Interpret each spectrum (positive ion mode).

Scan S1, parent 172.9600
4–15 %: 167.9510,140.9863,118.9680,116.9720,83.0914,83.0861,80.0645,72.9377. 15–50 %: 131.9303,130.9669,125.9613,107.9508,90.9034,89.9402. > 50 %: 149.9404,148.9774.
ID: Reads as inorganic or metal-containing ion. tR 7.4 min.

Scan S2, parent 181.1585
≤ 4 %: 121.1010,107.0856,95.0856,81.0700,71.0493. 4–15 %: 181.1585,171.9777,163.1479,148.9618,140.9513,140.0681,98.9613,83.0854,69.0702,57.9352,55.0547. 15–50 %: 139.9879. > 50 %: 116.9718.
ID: Ion formula C12H21O+; adduct and structure open. Some main peaks are unassigned, so the spectrum may be mixed. tR 7.0 min.

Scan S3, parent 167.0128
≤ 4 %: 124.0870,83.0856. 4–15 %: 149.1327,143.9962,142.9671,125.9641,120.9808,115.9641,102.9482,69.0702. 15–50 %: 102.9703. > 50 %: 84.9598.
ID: Reads as inorganic or metal-containing ion. tR 7.0 min.

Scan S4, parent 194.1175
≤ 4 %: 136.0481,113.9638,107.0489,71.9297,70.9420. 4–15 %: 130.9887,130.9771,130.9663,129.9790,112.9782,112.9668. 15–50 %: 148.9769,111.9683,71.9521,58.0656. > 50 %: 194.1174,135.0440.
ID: Ion C11H16NO2+, likely [M]+ of C11H16NO2; structure open. tR 7.1 min.

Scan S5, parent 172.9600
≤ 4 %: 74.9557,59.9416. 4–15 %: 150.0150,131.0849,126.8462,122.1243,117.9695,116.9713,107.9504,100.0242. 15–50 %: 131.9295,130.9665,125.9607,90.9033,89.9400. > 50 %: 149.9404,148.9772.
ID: Reads as inorganic or metal-containing ion. tR 7.0 min.

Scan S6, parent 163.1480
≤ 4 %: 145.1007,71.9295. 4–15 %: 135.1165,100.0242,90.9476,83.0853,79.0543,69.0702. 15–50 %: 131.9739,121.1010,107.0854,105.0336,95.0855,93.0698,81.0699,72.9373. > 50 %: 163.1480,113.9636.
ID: Ion formula C12H19+; adduct and structure open. tR 6.7 min.

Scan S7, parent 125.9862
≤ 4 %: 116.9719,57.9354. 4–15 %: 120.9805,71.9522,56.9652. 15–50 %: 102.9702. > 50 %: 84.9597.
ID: Likely calcium adduct ion: CaC3H4NO2+. tR 6.6 min.

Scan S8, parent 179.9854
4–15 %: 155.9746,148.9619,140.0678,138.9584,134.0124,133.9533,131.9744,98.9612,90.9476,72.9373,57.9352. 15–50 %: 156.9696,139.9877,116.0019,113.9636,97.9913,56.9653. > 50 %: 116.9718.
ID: Reads as inorganic or metal-containing ion. tR 7.1 min.

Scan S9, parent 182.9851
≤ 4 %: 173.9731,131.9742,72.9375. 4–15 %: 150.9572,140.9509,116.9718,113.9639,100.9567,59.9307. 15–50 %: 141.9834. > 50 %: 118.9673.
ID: Reads as inorganic or metal-containing ion. tR 7.1 min.

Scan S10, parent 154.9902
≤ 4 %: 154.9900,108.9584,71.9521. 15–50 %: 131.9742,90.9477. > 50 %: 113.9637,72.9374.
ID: Reads as inorganic or metal-containing ion. tR 7.0 min.

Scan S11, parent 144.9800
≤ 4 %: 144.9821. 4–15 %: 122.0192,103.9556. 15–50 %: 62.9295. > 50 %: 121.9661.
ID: Reads as inorganic or metal-containing ion. A better scan would help confirm this. tR 7.1 min.

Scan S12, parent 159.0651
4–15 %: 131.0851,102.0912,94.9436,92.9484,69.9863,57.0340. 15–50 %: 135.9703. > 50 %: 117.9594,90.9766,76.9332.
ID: Reads as inorganic or metal-containing ion. tR 6.8 min.

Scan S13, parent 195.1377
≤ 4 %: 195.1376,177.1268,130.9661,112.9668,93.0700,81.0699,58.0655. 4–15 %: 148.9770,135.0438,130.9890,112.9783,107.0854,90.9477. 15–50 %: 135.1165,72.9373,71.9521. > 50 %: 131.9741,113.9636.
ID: Ion C12H19O2+, likely [M+H]+ of C12H18O2; structure open. Some main peaks are unassigned, so the spectrum may be mixed. tR 6.7 min.

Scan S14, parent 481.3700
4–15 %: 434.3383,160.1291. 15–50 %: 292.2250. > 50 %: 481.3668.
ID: Ion formula probably C26H51NNaO5+. The selected precursor is its M+1 isotope peak. tR 7.4 min.

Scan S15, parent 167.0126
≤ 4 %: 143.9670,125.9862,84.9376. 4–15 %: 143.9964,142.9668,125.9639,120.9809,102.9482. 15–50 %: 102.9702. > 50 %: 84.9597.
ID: Reads as inorganic or metal-containing ion. tR 6.6 min.

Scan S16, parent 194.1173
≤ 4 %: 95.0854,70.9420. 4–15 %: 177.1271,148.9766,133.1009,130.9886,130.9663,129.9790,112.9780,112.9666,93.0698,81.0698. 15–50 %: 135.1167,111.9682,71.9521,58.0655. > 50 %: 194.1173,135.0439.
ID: Ion C11H16NO2+, likely [M]+ of C11H16NO2; structure open. tR 6.7 min.
Structure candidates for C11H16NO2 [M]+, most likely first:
- (4-carboxyphenyl)methyl-trimethylazanium, C[N+](C)(C)Cc1ccc(C(=O)O)cc1, p=0.48
- (3-carboxyphenyl)methyl-trimethylazanium, C[N+](C)(C)Cc1cccc(C(=O)O)c1, p=0.03
- something else, p=0.49
Fragment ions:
- 194.1173: C11H16NO2+ precursor
- 135.1167: C10H15+
- 135.0439: C8H7O2+
- 133.1009: C10H13+
- 95.0854: C7H11+
- 93.0698: C7H9+
- 81.0698: C6H9+
- 58.0655: C3H8N+

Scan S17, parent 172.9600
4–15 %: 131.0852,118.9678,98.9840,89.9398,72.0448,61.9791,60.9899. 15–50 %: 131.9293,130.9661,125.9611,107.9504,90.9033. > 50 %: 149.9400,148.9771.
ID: Reads as inorganic or metal-containing ion. tR 6.7 min.

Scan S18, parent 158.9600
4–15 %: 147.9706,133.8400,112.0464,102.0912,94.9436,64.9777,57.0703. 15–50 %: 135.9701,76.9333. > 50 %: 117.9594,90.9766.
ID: Reads as inorganic or metal-containing ion. tR 7.1 min.

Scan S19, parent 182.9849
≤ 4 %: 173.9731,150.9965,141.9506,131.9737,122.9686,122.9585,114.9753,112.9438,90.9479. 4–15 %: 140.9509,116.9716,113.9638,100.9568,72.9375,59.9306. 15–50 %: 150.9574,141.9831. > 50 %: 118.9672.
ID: Reads as inorganic or metal-containing ion. tR 6.6 min.

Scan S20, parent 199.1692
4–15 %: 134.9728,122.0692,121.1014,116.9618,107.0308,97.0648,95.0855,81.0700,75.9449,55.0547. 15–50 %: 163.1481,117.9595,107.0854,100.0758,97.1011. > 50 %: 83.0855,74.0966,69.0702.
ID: Ion formula C12H23O2+; adduct and structure open. tR 6.9 min.
Structure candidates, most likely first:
- 5-Dodecanolide, CCCCCCCC1CCCC(=O)O1 as [M+H]+, p=0.30
- 3-hydroxylauric acid, CCCCCCCCCC(O)CC(=O)O as [M+H-H2O]+, p=0.03
- something else, p=0.67
Fragment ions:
- 163.1481: C12H19+
- 121.1014: C9H13+
- 107.0854: C8H11+
- 97.1011: C7H13+
- 97.0648: C6H9O+
- 95.0855: C7H11+
- 83.0855: C6H11+
- 81.0700: C6H9+
- 69.0702: C5H9+
- 55.0547: C4H7+

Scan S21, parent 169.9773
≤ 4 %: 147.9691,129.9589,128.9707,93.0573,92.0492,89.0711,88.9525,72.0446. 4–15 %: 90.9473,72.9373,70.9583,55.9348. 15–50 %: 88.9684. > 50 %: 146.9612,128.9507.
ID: Reads as inorganic or metal-containing ion. tR 6.9 min.

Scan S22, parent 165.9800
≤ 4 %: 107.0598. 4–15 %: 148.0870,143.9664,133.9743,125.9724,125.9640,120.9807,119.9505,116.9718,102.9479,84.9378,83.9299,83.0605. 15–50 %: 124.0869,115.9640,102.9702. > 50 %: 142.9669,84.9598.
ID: Reads as inorganic or metal-containing ion. tR 7.3 min.

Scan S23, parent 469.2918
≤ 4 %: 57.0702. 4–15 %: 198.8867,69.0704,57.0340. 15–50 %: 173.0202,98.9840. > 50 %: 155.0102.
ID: A weak lead: LPG O-16:1, C22H45O8P, [M+H]+. tR 6.7 min.
Fragment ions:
- 173.0202: C3H10O6P+
- 155.0102: C3H8O5P+
- 98.9840: H4O4P+
- 69.0704: C5H9+
- 57.0340: C3H5O+

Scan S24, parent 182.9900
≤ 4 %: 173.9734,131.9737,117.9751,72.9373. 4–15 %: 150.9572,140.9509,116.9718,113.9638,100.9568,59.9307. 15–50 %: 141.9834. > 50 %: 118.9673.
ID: Reads as inorganic or metal-containing ion. tR 7.3 min.

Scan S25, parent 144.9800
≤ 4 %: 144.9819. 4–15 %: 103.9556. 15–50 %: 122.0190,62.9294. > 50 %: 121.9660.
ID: Reads as inorganic or metal-containing ion. tR 6.6 min.

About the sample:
Species: Rattus
Mass spectrometer: Q Exactive
Preparation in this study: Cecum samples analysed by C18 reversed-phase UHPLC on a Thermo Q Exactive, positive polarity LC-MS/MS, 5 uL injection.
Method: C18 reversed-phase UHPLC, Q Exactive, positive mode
Material: cecum
Project: SEED - Rat Cecum
